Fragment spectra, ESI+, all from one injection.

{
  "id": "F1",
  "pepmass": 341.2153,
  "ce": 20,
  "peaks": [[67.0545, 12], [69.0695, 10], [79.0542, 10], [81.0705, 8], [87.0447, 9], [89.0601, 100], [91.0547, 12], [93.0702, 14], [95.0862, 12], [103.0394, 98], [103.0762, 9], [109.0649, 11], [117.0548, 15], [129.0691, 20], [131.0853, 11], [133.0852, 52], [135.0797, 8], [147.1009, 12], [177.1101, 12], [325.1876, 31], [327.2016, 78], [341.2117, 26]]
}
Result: Ion formula probably C15H33O8+. This spectrum alone may not be enough to confirm it. It comes off at 167 s.
Peak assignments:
- m/z 67.0545 C5H7+
- m/z 69.0695 C5H9+
- m/z 79.0542 C6H7+
- m/z 81.0705 C6H9+
- m/z 87.0447 C4H7O2+
- m/z 89.0601 C4H9O2+
- m/z 91.0547 C7H7+
- m/z 93.0702 C7H9+
- m/z 95.0862 C7H11+
- m/z 103.0394 C4H7O3+
- m/z 103.0762 C5H11O2+
- m/z 109.0649 C7H9O+
- m/z 117.0548 C5H9O3+
- m/z 129.0691 C10H9+
- m/z 131.0853 C10H11+
- m/z 133.0852 C6H13O3+
- m/z 135.0797 C9H11O+
- m/z 147.1009 C7H15O3+ (loss of C8H18O5)
- m/z 177.1101 C8H17O4+ (loss of C7H16O4)
- m/z 325.1876 C14H29O8+ (loss of CH4)
- m/z 327.2016 C14H31O8+ (loss of CH2)
Ranked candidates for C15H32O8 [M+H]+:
- COCCOCCOCCOCCOCCOCCOCCO (0.30)
- not listed (0.70)

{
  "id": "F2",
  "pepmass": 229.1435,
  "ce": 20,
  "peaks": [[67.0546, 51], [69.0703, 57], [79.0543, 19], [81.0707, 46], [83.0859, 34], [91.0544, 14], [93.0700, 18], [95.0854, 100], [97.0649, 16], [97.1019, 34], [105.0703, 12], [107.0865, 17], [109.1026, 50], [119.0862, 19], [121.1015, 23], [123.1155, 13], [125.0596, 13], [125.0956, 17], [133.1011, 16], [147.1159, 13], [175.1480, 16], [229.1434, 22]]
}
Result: Likely formula C12H20O4 ([M+H]+, ion C12H21O4+). It comes off at 146 s.
Peak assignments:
- m/z 67.0546 C5H7+ (loss of C7H14O4)
- m/z 69.0703 C5H9+ (loss of C7H12O4)
- m/z 79.0543 C6H7+ (loss of C6H14O4)
- m/z 81.0707 C6H9+ (loss of C6H12O4)
- m/z 83.0859 C6H11+ (loss of C6H10O4)
- m/z 91.0544 C7H7+ (loss of C5H14O4)
- m/z 93.0700 C7H9+ (loss of C5H12O4)
- m/z 95.0854 C7H11+ (loss of C5H10O4)
- m/z 97.0649 C6H9O+ (loss of C6H12O3)
- m/z 97.1019 C7H13+ (loss of C5H8O4)
- m/z 105.0703 C8H9+ (loss of C4H12O4)
- m/z 107.0865 C8H11+ (loss of C4H10O4)
- m/z 109.1026 C8H13+ (loss of C4H8O4)
- m/z 119.0862 C9H11+ (loss of C3H10O4)
- m/z 121.1015 C9H13+ (loss of C3H8O4)
- m/z 123.1155 C9H15+ (loss of C3H6O4)
- m/z 125.0596 C7H9O2+ (loss of C5H12O2)
- m/z 125.0956 C8H13O+ (loss of C4H8O3)
- m/z 133.1011 C10H13+ (loss of C2H8O4)
- m/z 147.1159 C11H15+ (loss of CH6O4)
- m/z 229.1434 C12H21O4+ (precursor)

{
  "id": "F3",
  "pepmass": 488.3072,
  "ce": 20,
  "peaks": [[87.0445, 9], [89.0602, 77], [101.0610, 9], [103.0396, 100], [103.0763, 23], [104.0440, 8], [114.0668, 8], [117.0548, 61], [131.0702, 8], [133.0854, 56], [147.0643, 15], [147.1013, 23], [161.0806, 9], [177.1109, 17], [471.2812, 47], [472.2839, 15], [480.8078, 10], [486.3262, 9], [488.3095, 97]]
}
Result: Likely formula C21H42O11 ([M+NH4]+, ion C21H46NO11+). Class: Carboxylic acids and derivatives. This scan alone may not settle the call. It comes off at 158 s.
Peak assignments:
- m/z 87.0445 C4H7O2+
- m/z 89.0602 C4H9O2+
- m/z 101.0610 C5H9O2+
- m/z 103.0396 C4H7O3+
- m/z 103.0763 C5H11O2+
- m/z 117.0548 C5H9O3+
- m/z 131.0702 C6H11O3+
- m/z 133.0854 C6H13O3+
- m/z 147.0643 C6H11O4+
- m/z 147.1013 C7H15O3+
- m/z 161.0806 C7H13O4+
- m/z 177.1109 C8H17O4+
- m/z 471.2812 C21H43O11+ (loss of NH3)
- m/z 488.3095 C21H46NO11+ (precursor)
Ranked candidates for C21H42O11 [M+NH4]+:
- CCOC(=O)COCCOCCOCCOCCOCCOCCOCCOCCOC (0.09)
- CCOCCOCCOCCOCCOCCOCCOCCOCCOCC(=O)OC (0.04)
- CC(C)(C)OC(=O)COCCOCCOCCOCCOCCOCCOCCOCO (in silico) (0.04)
- not listed (0.83)

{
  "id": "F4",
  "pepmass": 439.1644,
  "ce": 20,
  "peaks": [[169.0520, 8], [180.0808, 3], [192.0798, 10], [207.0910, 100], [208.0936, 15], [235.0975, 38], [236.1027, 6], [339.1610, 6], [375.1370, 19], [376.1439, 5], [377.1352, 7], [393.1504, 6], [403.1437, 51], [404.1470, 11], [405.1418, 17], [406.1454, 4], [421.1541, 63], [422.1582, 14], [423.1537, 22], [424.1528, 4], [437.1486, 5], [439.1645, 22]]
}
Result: Likely formula C22H23ClN6O2 ([M+H]+, ion C22H24ClN6O2+). Class: Azoles. It comes off at 177 s.
Peak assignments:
- m/z 403.1437 C22H20ClN6+ (loss of 2 H2O)
- m/z 421.1541 C22H22ClN6O+ (loss of H2O)
- m/z 439.1645 C22H24ClN6O2+ (precursor)
Ranked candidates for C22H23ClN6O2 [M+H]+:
- CC(O)CCc1nc(Cl)c(CO)n1Cc1ccc(-c2ccccc2-c2nn[nH]n2)cc1 (0.19)
- CCCC(O)c1nc(Cl)c(CO)n1Cc1ccc(-c2ccccc2-c2nn[nH]n2)cc1 (0.15)
- not listed (0.66)

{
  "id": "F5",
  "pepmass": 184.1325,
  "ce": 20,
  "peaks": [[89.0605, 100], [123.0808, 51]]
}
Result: Ion formula probably C10H18NO2+. It comes off at 181 s.
Peak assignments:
- m/z 123.0808 C8H11O+ (loss of C2H7NO)

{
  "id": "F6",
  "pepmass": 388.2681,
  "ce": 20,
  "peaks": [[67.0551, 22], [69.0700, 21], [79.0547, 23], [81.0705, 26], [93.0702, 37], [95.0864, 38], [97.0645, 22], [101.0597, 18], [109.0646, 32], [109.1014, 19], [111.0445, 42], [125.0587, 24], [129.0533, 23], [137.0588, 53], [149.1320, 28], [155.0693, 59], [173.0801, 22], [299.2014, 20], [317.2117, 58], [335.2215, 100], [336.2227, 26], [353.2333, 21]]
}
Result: Ion formula probably C20H38NO6+. This spectrum alone may not be enough to confirm it. It comes off at 191 s.
Peak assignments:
- m/z 67.0551 C5H7+
- m/z 69.0700 C5H9+
- m/z 79.0547 C6H7+
- m/z 81.0705 C6H9+
- m/z 93.0702 C7H9+
- m/z 95.0864 C7H11+
- m/z 97.0645 C6H9O+
- m/z 101.0597 C5H9O2+
- m/z 109.0646 C7H9O+
- m/z 109.1014 C8H13+
- m/z 111.0445 C6H7O2+
- m/z 125.0587 C7H9O2+
- m/z 129.0533 C6H9O3+
- m/z 137.0588 C8H9O2+
- m/z 149.1320 C11H17+
- m/z 155.0693 C8H11O3+
- m/z 173.0801 C8H13O4+
- m/z 299.2014 C20H27O2+ (loss of H11NO4)
- m/z 317.2117 C20H29O3+ (loss of H9NO3)
- m/z 335.2215 C20H31O4+ (loss of 2 H2O + NH3)
- m/z 353.2333 C20H33O5+ (loss of H2O + NH3)
Ranked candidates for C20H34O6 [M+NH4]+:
- 6,15-diketo-13,14-dihydroprostaglandinf1alpha, CCCCCC(=O)CCC1C(O)CC(O)C1CC(=O)CCCCC(=O)O (0.34)
- not listed (0.66)

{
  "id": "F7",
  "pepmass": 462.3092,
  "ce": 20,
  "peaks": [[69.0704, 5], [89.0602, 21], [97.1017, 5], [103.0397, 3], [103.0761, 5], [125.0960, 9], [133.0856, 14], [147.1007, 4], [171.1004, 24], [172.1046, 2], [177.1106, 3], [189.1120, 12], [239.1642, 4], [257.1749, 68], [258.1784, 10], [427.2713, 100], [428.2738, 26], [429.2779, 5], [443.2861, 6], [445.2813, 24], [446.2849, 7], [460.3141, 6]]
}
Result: Likely formula C23H40O8 ([M+NH4]+, ion C23H44NO8+). This scan alone may not settle the call. It comes off at 136 s.
Peak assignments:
- m/z 69.0704 C5H9+
- m/z 89.0602 C4H9O2+
- m/z 97.1017 C7H13+
- m/z 103.0761 C5H11O2+
- m/z 125.0960 C8H13O+
- m/z 133.0856 C6H13O3+
- m/z 171.1004 C9H15O3+
- m/z 189.1120 C9H17O4+
- m/z 239.1642 C14H23O3+
- m/z 257.1749 C14H25O4+
- m/z 427.2713 C23H39O7+ (loss of H2O + NH3)
- m/z 445.2813 C23H41O8+ (loss of NH3)
Ranked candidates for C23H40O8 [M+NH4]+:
- CC(C)(COC(=O)CCCCCCCC(=O)O)COC(=O)CCCCCCCC(=O)O (in silico) (0.06)
- O=C(O)CCCCCCCC(=O)OCCCCCOC(=O)CCCCCCCC(=O)O (in silico) (0.05)
- not listed (0.89)

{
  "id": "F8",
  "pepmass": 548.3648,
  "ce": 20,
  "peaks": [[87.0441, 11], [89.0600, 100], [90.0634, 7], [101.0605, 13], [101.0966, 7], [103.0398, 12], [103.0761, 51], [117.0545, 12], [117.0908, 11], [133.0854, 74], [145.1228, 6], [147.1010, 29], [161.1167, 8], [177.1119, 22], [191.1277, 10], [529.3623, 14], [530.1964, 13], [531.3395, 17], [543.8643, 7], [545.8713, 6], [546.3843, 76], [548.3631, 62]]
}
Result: Ion formula probably C24H54NO12+. Another ion of the same compound would help confirm this. It comes off at 140 s.
Peak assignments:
- m/z 87.0441 C4H7O2+
- m/z 89.0600 C4H9O2+
- m/z 101.0605 C5H9O2+
- m/z 101.0966 C6H13O+
- m/z 103.0398 C4H7O3+
- m/z 103.0761 C5H11O2+
- m/z 117.0545 C5H9O3+
- m/z 117.0908 C6H13O2+
- m/z 133.0854 C6H13O3+
- m/z 145.1228 C8H17O2+
- m/z 147.1010 C7H15O3+
- m/z 161.1167 C8H17O3+
- m/z 177.1119 C8H17O4+
- m/z 191.1277 C9H19O4+
- m/z 531.3395 C24H51O12+ (loss of NH3)
- m/z 548.3631 C24H54NO12+ (precursor)

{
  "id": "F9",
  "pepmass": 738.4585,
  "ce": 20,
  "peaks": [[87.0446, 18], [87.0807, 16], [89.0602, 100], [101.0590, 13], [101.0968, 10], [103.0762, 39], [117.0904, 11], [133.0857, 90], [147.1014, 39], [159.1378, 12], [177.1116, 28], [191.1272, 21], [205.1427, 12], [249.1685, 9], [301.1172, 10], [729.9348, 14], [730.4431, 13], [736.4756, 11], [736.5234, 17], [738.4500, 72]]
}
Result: Likely multiply charged ion. Another ion of the same compound would help confirm this. The spectrum may be mixed. It comes off at 177 s.

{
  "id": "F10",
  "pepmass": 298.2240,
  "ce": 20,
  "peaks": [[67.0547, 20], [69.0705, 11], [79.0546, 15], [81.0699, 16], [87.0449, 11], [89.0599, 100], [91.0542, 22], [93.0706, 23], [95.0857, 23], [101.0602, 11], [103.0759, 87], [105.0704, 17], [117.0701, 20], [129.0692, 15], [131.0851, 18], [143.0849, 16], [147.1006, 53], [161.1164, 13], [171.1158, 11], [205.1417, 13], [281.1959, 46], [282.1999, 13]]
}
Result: Likely formula C13H28O6 ([M+NH4]+, ion C13H32NO6+). Class: Organooxygen compounds. This scan alone may not settle the call. It comes off at 140 s.
Peak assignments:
- m/z 67.0547 C5H7+
- m/z 69.0705 C5H9+
- m/z 79.0546 C6H7+
- m/z 81.0699 C6H9+
- m/z 87.0449 C4H7O2+
- m/z 89.0599 C4H9O2+
- m/z 91.0542 C7H7+
- m/z 93.0706 C7H9+
- m/z 95.0857 C7H11+
- m/z 101.0602 C5H9O2+ (loss of C8H23NO4)
- m/z 103.0759 C5H11O2+ (loss of C8H21NO4)
- m/z 105.0704 C8H9+ (loss of C5H23NO6)
- m/z 117.0701 C9H9+ (loss of C4H23NO6)
- m/z 129.0692 C10H9+ (loss of C3H23NO6)
- m/z 131.0851 C10H11+ (loss of C3H21NO6)
- m/z 143.0849 C11H11+ (loss of C2H21NO6)
- m/z 147.1006 C7H15O3+ (loss of C6H17NO3)
- m/z 161.1164 C8H17O3+ (loss of C5H15NO3)
- m/z 205.1417 C10H21O4+ (loss of C3H11NO2)
- m/z 281.1959 C13H29O6+ (loss of NH3)
Ranked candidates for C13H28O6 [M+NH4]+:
- OCCCOCCCOCCCOCCOCCO (in silico) (0.08)
- OCCCOCC(COCCCO)COCCCO (0.03)
- COCCOCCCOCCOCCOCCOC (in silico) (0.03)
- not listed (0.86)

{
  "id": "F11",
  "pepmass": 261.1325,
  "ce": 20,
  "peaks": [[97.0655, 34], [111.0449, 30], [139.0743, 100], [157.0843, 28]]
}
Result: Likely formula C10H22O6 ([M+Na]+, ion C10H22NaO6+). Another ion of the same compound would help confirm this. It comes off at 164 s.
Peak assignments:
- m/z 97.0655 C6H9O+ (loss of C4H13NaO5)
- m/z 111.0449 C6H7O2+ (loss of C4H15NaO4)

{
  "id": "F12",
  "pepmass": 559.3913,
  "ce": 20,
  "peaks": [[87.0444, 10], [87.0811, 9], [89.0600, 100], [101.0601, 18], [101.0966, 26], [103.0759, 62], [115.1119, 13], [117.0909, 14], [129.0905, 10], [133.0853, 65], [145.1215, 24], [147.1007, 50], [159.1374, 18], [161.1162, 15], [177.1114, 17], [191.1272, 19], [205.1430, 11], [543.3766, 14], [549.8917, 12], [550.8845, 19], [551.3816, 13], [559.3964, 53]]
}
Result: Likely multiply charged ion. Another ion of the same compound would help confirm this. The spectrum may be mixed. It comes off at 122 s.

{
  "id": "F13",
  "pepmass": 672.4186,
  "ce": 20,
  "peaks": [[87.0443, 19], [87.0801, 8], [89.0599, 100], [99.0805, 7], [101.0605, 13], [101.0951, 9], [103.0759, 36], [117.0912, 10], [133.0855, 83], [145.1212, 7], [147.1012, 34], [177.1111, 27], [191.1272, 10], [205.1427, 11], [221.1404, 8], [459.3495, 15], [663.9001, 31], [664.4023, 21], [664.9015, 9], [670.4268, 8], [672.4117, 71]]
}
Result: Likely multiply charged ion. Another ion of the same compound would help confirm this. It comes off at 164 s.

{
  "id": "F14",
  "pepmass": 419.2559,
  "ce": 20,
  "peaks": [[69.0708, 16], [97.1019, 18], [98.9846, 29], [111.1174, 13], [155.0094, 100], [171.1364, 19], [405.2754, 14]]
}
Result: Ion formula probably C21H40O6P+. Class: Glycerophospholipids. This scan alone may not settle the call. It comes off at 91 s.
Peak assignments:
- m/z 69.0708 C5H9+
- m/z 97.1019 C7H13+
- m/z 98.9846 H4O4P+
- m/z 111.1174 C8H15+
- m/z 155.0094 C3H8O5P+
- m/z 171.1364 C10H19O2+

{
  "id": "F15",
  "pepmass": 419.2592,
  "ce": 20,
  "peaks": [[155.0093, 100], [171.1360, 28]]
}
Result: Ion formula probably C21H40O6P+. Class: Glycerophospholipids. This scan alone may not settle the call. It comes off at 85 s.
Peak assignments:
- m/z 155.0093 C3H8O5P+
- m/z 171.1360 C10H19O2+

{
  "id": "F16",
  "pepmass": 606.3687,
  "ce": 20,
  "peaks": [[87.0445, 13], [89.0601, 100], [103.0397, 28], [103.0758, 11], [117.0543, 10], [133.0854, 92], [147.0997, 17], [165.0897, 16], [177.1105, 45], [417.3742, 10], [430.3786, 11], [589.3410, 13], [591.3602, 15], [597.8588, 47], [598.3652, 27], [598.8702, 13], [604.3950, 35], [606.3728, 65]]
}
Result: Likely multiply charged ion. Another ion of the same compound would help confirm this. It comes off at 164 s.

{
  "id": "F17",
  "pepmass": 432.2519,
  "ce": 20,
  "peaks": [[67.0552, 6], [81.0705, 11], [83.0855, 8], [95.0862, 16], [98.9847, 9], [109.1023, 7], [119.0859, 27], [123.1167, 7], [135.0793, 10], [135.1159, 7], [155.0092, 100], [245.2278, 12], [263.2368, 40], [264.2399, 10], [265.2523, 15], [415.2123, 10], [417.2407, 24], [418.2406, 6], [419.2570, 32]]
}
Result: Ion formula probably C19H40NNaO6P+. Another ion of the same compound would help confirm this. It comes off at 93 s.
Peak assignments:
- m/z 67.0552 C5H7+
- m/z 81.0705 C6H9+
- m/z 83.0855 C6H11+
- m/z 95.0862 C7H11+
- m/z 109.1023 C8H13+
- m/z 119.0859 C9H11+
- m/z 123.1167 C9H15+
- m/z 245.2278 C18H29+ (loss of CH11NNaO6P)

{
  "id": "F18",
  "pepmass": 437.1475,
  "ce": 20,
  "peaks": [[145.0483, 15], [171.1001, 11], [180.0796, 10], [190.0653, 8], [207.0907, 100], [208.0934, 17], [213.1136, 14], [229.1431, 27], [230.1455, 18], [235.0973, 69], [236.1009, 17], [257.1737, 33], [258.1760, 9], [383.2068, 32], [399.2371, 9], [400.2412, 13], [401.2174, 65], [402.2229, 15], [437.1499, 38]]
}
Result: Tentatively Losartan carboxylic acid, CCCCc1nc(Cl)c(C(=O)O)n1Cc1ccc(-c2ccccc2-c2nn[nH]n2)cc1 or a related isomer (C22H21ClN6O2, [M+H]+). It comes off at 164 s.
Peak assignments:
- m/z 190.0653 C14H8N+
- m/z 437.1499 C22H22ClN6O2+ (precursor)
Ranked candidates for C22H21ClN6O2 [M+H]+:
- Losartan carboxylic acid, CCCCc1nc(Cl)c(C(=O)O)n1Cc1ccc(-c2ccccc2-c2nn[nH]n2)cc1 (0.34)
- not listed (0.66)

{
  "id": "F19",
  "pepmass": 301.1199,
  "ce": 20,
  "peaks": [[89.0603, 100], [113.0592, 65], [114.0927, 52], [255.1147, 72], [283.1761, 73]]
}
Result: Composition C16H17N2O4+; not identified further. This scan alone may not settle the call. It comes off at 185 s.
Peak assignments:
- m/z 113.0592 C6H9O2+ (loss of C10H8N2O2)
- m/z 114.0927 C6H12NO+ (loss of C10H5NO3)
- m/z 255.1147 C15H15N2O2+ (loss of CH2O2)

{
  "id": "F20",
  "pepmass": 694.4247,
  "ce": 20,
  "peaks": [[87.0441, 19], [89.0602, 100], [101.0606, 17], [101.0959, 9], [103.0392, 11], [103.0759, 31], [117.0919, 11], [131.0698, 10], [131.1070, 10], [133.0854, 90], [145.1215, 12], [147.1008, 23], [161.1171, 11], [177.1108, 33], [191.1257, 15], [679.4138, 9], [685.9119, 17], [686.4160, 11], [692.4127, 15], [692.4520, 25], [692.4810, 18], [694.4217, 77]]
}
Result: Likely formula C15H30O8 ([2M+NH4]+, ion C30H64NO16+). Another ion of the same compound would help confirm this. The spectrum may be mixed. It comes off at 161 s.
Peak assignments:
- m/z 87.0441 C4H7O2+
- m/z 89.0602 C4H9O2+
- m/z 101.0606 C5H9O2+
- m/z 101.0959 C6H13O+
- m/z 103.0392 C4H7O3+
- m/z 103.0759 C5H11O2+
- m/z 117.0919 C6H13O2+
- m/z 131.0698 C6H11O3+
- m/z 131.1070 C7H15O2+
- m/z 133.0854 C6H13O3+
- m/z 145.1215 C8H17O2+
- m/z 147.1008 C7H15O3+
- m/z 161.1171 C8H17O3+
- m/z 177.1108 C8H17O4+
- m/z 191.1257 C9H19O4+
- m/z 694.4217 C30H64NO16+ (precursor)

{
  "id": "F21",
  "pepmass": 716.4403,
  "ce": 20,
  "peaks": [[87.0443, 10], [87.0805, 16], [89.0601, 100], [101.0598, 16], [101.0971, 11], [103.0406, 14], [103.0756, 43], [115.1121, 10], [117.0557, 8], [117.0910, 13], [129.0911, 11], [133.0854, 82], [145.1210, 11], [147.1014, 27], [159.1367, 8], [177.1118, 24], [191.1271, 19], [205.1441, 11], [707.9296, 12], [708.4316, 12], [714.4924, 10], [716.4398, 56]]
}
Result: Likely multiply charged ion. Another ion of the same compound would help confirm this. The spectrum may be mixed. It comes off at 161 s.

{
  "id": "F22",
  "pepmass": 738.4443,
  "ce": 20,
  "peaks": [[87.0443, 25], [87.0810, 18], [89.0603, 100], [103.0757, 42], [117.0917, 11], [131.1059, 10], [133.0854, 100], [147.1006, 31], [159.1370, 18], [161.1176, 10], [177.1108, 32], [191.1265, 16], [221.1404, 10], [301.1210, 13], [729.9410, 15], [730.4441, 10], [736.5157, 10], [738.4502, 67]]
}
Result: Likely multiply charged ion. Another ion of the same compound would help confirm this. The spectrum may be mixed. It comes off at 187 s.

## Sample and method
Organism: Homo sapiens
Mass spectrometer: Bruker Impact II QqTOF
Clinical group: compensated NAFLD-related cirrhosis
Material: serum
Method: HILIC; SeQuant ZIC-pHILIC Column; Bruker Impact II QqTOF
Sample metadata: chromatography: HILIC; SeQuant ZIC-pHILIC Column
Dataset: Cirrhosis-related metabolomics study
